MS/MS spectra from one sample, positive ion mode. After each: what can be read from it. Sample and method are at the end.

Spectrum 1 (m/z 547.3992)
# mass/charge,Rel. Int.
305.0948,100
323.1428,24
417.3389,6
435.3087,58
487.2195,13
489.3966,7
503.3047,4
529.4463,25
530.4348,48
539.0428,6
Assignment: The ion is C33H55O6+. This scan alone may not settle the call. Some main peaks are unassigned, so the spectrum may be mixed. RT 5257 s.

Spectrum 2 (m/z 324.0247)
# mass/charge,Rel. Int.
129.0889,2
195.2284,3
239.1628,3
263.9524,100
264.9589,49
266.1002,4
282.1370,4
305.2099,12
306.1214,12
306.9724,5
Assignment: Likely inorganic or metal-containing ion. RT 5266 s.

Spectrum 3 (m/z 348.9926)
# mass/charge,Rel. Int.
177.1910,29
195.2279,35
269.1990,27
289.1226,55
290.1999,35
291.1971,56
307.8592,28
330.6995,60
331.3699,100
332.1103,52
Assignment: Likely inorganic or metal-containing ion. This scan alone may not settle the call. RT 5268 s.

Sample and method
Source: Homo sapiens
Instrument: LTQ Orbitrap Velos
This injection: treatment: mock infection; extract: MPLEx chloroform/methanol, organic phase (lipids); material: cultured lung cells, lipid extract; method: lipidomics LC-MS/MS, positive mode, C18 column, LTQ Orbitrap Velos; time: 7 h; strain: Calu-3
Project: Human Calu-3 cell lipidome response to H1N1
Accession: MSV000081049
